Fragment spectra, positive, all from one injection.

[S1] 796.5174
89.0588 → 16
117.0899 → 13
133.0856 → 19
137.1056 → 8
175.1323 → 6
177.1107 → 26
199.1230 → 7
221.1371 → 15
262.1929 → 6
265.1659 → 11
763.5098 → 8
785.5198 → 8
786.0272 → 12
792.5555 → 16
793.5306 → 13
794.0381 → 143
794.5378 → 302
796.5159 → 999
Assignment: By mass alone: 133.0856 C6H13O3+, 89.0588 C4H9O2+. Observed at 7.8 min.

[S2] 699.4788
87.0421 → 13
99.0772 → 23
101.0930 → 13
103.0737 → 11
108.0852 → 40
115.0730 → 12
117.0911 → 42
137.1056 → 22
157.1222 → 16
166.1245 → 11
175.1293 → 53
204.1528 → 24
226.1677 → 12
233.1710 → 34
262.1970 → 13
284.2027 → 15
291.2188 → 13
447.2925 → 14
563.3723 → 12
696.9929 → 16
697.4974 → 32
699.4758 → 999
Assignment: By mass alone: 157.1222 C9H17O2+, 117.0911 C6H13O2+. Observed at 7.8 min.

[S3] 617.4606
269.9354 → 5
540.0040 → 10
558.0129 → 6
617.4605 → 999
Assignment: Best ion formula, uncertain: C32H66NaO9+. This ion alone may not settle the call. Observed at 7.7 min.

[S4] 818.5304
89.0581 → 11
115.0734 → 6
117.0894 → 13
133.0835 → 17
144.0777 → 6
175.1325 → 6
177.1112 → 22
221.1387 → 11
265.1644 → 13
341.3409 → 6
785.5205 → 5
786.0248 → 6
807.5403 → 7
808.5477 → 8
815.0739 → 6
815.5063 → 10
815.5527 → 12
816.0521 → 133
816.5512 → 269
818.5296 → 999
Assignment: Best ion formula, uncertain: C46H77NO9P+. A better scan would help confirm this. Observed at 7.8 min.

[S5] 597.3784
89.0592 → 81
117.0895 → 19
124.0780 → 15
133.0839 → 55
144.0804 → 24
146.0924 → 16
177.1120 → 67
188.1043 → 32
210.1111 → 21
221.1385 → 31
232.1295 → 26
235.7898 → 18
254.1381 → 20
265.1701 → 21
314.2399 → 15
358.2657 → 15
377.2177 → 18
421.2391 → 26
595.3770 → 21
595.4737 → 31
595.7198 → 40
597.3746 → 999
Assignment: By mass alone: 144.0804 C10H10N+, 89.0592 C4H9O2+. Observed at 7.8 min.

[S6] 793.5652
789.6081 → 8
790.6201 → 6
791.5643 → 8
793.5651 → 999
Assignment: Best ion formula, uncertain: C40H82NaO13+. This ion alone may not settle the call. Observed at 7.6 min.

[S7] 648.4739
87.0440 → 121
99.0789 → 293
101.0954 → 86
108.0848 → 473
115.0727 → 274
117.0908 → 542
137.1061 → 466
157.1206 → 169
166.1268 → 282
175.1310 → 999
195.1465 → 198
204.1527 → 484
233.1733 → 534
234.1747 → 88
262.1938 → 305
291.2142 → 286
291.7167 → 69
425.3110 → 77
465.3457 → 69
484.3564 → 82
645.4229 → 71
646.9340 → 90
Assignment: By mass alone: 117.0908 C6H13O2+, 87.0440 C4H7O2+. Observed at 7.6 min.

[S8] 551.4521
85.1004 → 178 C6H13+
89.0586 → 595
90.0621 → 98
97.1001 → 122 C7H13+
117.0895 → 136
133.0849 → 922
134.0894 → 89
141.1583 → 111
169.1929 → 80
177.1105 → 615
221.1372 → 189
223.2419 → 94 C16H31+
225.2604 → 115
269.2812 → 125
313.3092 → 235 C20H41O2+
327.1993 → 627 C14H31O8+
328.2035 → 168
357.3373 → 172 C22H45O3+
463.4055 → 73
508.4294 → 71
549.3724 → 261
551.4509 → 999 C30H63O8+ precursor
Assignment: C30H63O8+; most likely C30H62O8 as [M+H]+. No structure assigned. A better scan would help confirm this. (p = 0.87). Observed at 7.7 min.
Candidates for C30H62O8 [M+H]+, with the chance of each: CCCCCCCCCCCCCCCCOCCOCCOCCOCCOCCOCCOCCO (28%) | something else (72%)

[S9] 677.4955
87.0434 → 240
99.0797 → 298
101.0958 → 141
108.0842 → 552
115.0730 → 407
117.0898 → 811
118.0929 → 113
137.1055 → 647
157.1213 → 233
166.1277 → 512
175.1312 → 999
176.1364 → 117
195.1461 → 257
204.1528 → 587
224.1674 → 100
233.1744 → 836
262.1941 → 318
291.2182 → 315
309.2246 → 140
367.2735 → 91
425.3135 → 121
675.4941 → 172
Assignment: By mass alone: 101.0958 C6H13O+, 87.0434 C4H7O2+. Observed at 7.8 min.

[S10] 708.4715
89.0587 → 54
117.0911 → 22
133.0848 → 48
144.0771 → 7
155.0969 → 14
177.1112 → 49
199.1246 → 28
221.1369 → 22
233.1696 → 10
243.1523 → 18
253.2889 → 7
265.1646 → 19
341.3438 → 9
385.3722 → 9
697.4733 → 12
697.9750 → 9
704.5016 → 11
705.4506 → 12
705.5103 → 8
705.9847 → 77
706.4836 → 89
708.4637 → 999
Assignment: By mass alone: 117.0911 C6H13O2+. Observed at 7.9 min.

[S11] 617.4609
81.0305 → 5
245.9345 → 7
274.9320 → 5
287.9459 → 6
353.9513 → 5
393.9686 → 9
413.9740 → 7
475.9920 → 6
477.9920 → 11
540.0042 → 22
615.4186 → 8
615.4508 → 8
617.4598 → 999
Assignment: Best ion formula, uncertain: C32H66NaO9+. This ion alone may not settle the call. Observed at 7.7 min.

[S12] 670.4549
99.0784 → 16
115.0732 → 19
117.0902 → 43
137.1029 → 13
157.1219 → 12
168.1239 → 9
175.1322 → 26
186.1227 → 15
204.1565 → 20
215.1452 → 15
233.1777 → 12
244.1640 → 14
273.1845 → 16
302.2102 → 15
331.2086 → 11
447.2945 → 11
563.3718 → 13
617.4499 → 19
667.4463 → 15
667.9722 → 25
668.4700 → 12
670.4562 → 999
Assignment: By mass alone: 168.1239 C7H14N5+, 157.1219 C9H17O2+. Observed at 7.7 min.

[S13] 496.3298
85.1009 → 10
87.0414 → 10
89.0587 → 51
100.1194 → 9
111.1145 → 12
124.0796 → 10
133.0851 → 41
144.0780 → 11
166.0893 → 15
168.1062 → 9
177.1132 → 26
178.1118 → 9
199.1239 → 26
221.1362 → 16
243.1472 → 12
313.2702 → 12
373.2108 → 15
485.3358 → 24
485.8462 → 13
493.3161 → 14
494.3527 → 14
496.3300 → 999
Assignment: By mass alone: 85.1009 C6H13+. Observed at 7.6 min.

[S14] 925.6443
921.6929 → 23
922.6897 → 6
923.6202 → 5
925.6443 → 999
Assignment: Best ion formula, uncertain: C46H94NaO16+. This ion alone may not settle the call. Observed at 7.6 min.

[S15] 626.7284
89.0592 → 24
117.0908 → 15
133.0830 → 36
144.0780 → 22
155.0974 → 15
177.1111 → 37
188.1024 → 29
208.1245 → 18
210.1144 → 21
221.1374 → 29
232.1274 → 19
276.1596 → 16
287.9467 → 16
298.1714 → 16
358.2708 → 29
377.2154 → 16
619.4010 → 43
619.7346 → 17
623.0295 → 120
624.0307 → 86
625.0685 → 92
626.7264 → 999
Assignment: By mass alone: 117.0908 C6H13O2+, 89.0592 C4H9O2+. Observed at 7.8 min.
